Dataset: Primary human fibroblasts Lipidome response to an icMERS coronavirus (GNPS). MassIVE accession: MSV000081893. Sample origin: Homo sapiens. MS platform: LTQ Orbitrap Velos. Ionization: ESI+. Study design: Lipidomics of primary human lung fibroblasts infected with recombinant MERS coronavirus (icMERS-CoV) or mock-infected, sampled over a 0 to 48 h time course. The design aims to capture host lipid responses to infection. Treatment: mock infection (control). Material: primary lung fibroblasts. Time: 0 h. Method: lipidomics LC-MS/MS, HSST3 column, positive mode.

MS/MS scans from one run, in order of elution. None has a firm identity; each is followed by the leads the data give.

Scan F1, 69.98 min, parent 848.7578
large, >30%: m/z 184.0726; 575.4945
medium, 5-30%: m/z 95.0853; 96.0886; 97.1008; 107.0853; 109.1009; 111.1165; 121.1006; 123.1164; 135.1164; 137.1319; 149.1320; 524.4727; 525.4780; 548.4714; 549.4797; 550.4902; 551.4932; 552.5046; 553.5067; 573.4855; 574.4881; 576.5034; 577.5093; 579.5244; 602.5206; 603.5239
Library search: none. Formula: undetermined. Small ions: 149.1320 C11H17+, 137.1319 C10H17+, 135.1164 C10H15+, 123.1164 C9H15+, 121.1006 C9H13+, 111.1165 C8H15+, 109.1009 C8H13+, 107.0853 C8H11+, 97.1008 C7H13+, 95.0853 C7H11+.

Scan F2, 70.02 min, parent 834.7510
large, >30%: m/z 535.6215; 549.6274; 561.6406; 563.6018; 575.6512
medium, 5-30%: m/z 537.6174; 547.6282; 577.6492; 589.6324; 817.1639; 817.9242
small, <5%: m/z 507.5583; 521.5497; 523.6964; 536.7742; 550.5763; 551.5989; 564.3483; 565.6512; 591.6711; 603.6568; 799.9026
Best ion formula, uncertain: C52H100NO6+.

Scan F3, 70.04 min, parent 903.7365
large, >30%: m/z 621.6180 [C41H81O3+]; 623.6434
medium, 5-30%: m/z 599.6495 [C43H83+]; 601.6512; 622.7763; 624.6007; 646.6217; 885.9980; 886.9574
small, <5%: m/z 573.6263; 574.6293; 575.6433; 597.7255; 602.6844; 603.6742; 604.6681; 625.6494; 645.6627; 647.6246 [C41H84NaO3+]; 649.6562; 885.0747
C57H100NaO6+; most likely C57H100O6 as [M+Na]+. No structure assigned. A better scan would help confirm this. Confidence 0.89.
